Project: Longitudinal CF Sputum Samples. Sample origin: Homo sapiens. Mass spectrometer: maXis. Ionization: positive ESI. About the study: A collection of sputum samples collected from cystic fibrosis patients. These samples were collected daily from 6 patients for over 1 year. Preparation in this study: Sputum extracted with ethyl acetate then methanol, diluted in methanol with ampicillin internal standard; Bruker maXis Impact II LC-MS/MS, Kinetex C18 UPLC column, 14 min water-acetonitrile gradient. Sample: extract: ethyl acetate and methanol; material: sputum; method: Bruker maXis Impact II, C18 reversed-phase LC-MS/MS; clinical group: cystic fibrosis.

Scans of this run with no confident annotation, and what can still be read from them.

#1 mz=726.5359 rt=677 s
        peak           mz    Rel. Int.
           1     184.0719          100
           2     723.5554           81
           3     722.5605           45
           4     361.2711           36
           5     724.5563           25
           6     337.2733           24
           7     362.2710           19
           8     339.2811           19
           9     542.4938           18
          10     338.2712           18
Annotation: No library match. No confident formula.

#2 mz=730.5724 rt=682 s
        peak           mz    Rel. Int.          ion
           1     184.0724          100
           2     339.2864           18
           3     589.5524           13  C39H73O3+
           4     337.2734           12  C21H37O3+
           5     185.0735            8
           6     590.5573            8
           7     338.2774            7
           8     587.5371            6  C39H71O3+
           9     340.2851            5 C20H38NO3+
          10     307.2919            5
Annotation: Ion formula C41H81NO7P+; adduct and structure open. A better scan would help confirm this.

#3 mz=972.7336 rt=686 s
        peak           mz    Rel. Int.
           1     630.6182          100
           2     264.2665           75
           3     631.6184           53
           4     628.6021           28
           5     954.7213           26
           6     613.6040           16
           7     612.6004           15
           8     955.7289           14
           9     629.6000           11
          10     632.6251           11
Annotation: Ion formula C54H102NO13+; adduct and structure open. A better scan would help confirm this.

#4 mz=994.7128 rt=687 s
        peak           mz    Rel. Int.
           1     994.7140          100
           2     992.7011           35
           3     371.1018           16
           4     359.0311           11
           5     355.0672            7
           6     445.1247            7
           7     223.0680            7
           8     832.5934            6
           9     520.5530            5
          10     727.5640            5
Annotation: Ion formula C54H101NNaO13+; adduct and structure open. Another ion of the same compound would help confirm this.

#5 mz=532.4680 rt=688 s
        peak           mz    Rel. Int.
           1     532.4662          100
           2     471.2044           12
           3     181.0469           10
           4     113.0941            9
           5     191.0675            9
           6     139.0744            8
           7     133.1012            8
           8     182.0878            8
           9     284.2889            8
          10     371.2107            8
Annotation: Ion formula C32H63NNaO3+; adduct and structure open. Another ion of the same compound would help confirm this.

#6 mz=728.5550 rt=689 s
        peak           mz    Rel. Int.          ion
           1     184.0729          100
           2     339.2858           30
           3     337.2722           23  C21H37O3+
           4     362.2804            9 C19H41NO3P+
           5     587.5359            8
           6     307.2959            7
           7     361.2701            7
           8     666.4671            6
           9     392.2934            6  C27H38NO+
          10     135.1207            6
Annotation: Ion formula C41H79NO7P+; adduct and structure open. Likely class: Glycerophospholipids. A better scan would help confirm this.

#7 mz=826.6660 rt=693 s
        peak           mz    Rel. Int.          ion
           1     184.0732          100
           2     826.6624           11 C48H93NO7P+ (precursor)
           3     185.0764            7
           4     647.5000            7 C36H72O7P+
Annotation: Likely formula C48H92NO7P ([M+H]+, ion C48H93NO7P+). Likely class: Glycerophospholipids.

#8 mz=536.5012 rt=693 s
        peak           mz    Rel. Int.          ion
           1     262.2518          100   C18H32N+
           2     263.2548           29
           3     280.2602           17
           4     250.2508           10
           5     281.2666            8
Annotation: A weak lead: Cer 34:2;O2, C34H65NO3, [M+H]+. A better scan would help confirm this.

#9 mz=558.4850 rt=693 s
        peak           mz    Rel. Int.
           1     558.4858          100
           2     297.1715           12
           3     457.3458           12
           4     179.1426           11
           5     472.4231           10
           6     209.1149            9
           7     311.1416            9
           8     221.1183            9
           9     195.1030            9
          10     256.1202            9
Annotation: Best ion formula, uncertain: C34H65NNaO3+. Another ion of the same compound would help confirm this.

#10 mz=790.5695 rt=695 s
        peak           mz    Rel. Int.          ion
           1     184.0726          100
           2     733.5118           16 C41H75NaO7P+ loss of C3H7N
           3     146.9813            8 C2H5NaO4P+
           4     731.4943            7 C41H73NaO7P+ loss of C3H9N
           5     734.5133            6
           6     735.5231            4
Annotation: Best ion formula, uncertain: C44H82NNaO7P+. Likely class: Glycerophospholipids.

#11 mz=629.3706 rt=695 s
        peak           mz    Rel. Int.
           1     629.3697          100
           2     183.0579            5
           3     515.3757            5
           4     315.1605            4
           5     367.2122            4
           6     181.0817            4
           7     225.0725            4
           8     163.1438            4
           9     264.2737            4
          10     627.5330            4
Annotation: Best ion formula, uncertain: C38H55NaO4P+. Another ion of the same compound would help confirm this.

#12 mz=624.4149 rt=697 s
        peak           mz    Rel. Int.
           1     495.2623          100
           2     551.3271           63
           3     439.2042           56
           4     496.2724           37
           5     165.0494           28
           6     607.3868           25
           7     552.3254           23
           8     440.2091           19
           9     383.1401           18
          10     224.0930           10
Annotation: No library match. No confident formula. Losses from the precursor: NH3 to 607.3868.

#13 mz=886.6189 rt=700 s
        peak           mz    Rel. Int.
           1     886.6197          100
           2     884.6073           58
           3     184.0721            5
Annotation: Ion formula C46H89NNaO13+; adduct and structure open. Another ion of the same compound would help confirm this.

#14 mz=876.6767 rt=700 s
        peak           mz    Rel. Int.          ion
           1     184.0727          100
           2     534.5248           13
           3     264.2666           10 C16H35NNa+
           4     874.6667            9
           5     185.0757            8
           6     876.6830            7 C50H96NNaO7P+ (precursor)
           7     278.2837            6   C19H36N+
           8     858.6363            6
           9     873.6368            4
Annotation: Best ion formula, uncertain: C50H96NNaO7P+. Another ion of the same compound would help confirm this.

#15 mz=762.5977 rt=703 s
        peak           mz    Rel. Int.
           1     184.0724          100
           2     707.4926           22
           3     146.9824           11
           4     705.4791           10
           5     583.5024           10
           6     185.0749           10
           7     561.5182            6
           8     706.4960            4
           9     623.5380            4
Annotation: A weak lead: PC 34:0, C42H84NO8P, [M+H]+. This spectrum alone may not be enough to confirm it.

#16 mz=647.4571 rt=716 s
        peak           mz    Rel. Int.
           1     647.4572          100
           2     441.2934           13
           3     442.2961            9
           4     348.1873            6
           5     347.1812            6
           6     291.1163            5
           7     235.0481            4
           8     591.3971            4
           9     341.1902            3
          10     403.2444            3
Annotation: Ion formula C42H64O3P+; adduct and structure open. A better scan would help confirm this.

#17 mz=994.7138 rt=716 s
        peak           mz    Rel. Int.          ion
           1     994.7149          100 C54H101NNaO13+ (precursor)
           2     992.6909            6
           3     661.2781            3
           4     299.0597            3  C9H15O11+
           5     768.6060            3
           6     341.1569            3 C15H26NaO7+
           7     385.1776            2
Annotation: Best ion formula, uncertain: C54H101NNaO13+. Another ion of the same compound would help confirm this.

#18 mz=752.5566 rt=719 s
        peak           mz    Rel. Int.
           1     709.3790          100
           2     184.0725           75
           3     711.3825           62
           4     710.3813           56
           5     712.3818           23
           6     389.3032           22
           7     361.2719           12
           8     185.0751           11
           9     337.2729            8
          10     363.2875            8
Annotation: Best ion formula, uncertain: C43H79NO7P+. Some main peaks are unassigned, so the spectrum may be mixed.

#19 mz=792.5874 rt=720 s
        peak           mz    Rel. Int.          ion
           1     184.0734          100
           2     733.5121           34 C43H74O7P+ loss of C3H9N
           3     792.5883           30 C46H83NO7P+ (precursor)
           4     146.9817           17
           5     734.5145           15
           6     735.5225           12
           7     587.5380            8  C39H71O3+
           8     609.5213            8
           9     737.5455            7 C43H78O7P+ loss of C3H5N
          10     185.0758            5
Annotation: Best ion formula, uncertain: C46H83NO7P+. A better scan would help confirm this.

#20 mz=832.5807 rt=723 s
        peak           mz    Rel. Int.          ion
           1     184.0728          100
           2     832.5793           33 C46H84NNaO8P+ (precursor)
           3     773.5070           22 C43H75NaO8P+ loss of C3H9N
           4     649.5152           20
           5     830.5643           20
           6     647.5015           19
           7     146.9820           16 C2H5NaO4P+
           8     650.5182           12
           9     771.4942           10
          10     774.5110            9
Annotation: Best ion formula, uncertain: C46H84NNaO8P+. Likely class: Glycerophospholipids.

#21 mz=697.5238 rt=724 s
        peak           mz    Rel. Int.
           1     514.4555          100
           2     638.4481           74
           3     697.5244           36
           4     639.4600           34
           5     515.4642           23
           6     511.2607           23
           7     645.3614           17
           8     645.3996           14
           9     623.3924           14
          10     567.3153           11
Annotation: Best ion formula, uncertain: C37H75N2NaO6P+.

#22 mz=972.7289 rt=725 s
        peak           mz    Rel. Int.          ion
           1     630.6151          100 C42H80NO2+
           2     631.6182           67
           3     264.2679           54   C18H34N+
           4     612.6107           29
           5     954.7335           19
           6     265.2743           17
           7     632.6268           12
           8     247.2397           10
           9     282.2749            9
          10     766.5758            9
Annotation: Likely the lipid Hex2Cer 42:2;O2 (C54H101NO13, [M+H]+). A better scan would help confirm this.

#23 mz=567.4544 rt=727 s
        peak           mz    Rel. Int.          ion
           1     408.3643          100  C26H50NS+
           2     567.4526           36 C33H63N2O3S+ (precursor)
           3     351.3796           29
           4     350.3871           22
           5     409.3679           18
           6     464.4486           18
           7      86.0959           14    C5H12N+
           8     391.3385           11   C26H47S+
           9     521.4583           11
          10     282.2920           10
Annotation: Likely formula C33H62N2O3S ([M+H]+, ion C33H63N2O3S+). Likely class: Carboxylic acids and derivatives. A better scan would help confirm this.

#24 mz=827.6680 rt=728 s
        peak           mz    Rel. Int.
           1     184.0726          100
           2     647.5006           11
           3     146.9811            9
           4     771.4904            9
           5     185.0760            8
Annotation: A weak lead: PC O-40:3, C48H92NO7P, [M+H]+. What was isolated is the M+1 isotope of that ion.

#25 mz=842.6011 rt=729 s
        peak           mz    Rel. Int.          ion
           1     184.0724          100
           2     783.5175           34
           3     842.6044           27 C48H86NNaO7P+ (precursor)
           4     785.5476           26
           5     146.9814           25 C2H5NaO4P+
           6     784.5255           19 C44H76NNaO7P+ loss of C4H10
           7     781.5109           15
           8     840.5768           12
           9     660.5404           11
          10     782.5135           11
Annotation: Best ion formula, uncertain: C48H86NNaO7P+.

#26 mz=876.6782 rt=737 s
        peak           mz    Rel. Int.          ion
           1     184.0736          100
           2     817.6072           10 C47H87NaO7P+ loss of C3H9N
           3     874.6653            8
           4     185.0748            6
           5     818.6094            6
           6     816.5942            5
           7     671.6310            5
           8     534.5379            5
           9     815.5974            5
          10     872.6603            5
Annotation: Best ion formula, uncertain: C50H96NNaO7P+.

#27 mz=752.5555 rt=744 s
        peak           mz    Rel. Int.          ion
           1     184.0723          100
           2     389.3041           15  C25H41O3+
           3     146.9787           11
           4     185.0767           11
           5     164.0062            9
           6     694.5139            8 C40H73NO6P+ loss of C3H6O
           7     387.2846            7
           8     363.2896            7  C23H39O3+
           9     120.9657            7
          10     750.5306            7
Annotation: A weak lead: PE O-38:5, C43H78NO7P, [M+H]+.

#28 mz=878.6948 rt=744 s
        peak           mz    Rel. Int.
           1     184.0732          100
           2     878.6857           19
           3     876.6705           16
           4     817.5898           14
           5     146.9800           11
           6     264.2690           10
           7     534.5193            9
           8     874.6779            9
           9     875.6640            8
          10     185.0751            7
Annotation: Likely the lipid PC O-44:5 (C52H96NO7P, [M+H]+). A better scan would help confirm this.

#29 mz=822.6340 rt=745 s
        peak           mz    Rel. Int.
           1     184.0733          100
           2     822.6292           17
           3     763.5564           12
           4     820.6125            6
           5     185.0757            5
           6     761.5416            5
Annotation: Likely the lipid PC O-40:5 (C48H88NO7P, [M+H]+). A better scan would help confirm this.

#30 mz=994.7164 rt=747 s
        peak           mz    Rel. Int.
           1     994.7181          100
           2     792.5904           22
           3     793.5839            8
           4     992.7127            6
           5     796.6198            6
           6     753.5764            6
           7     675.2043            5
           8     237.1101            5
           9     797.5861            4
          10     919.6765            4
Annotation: Best ion formula, uncertain: C54H101NNaO13+. Another ion of the same compound would help confirm this.
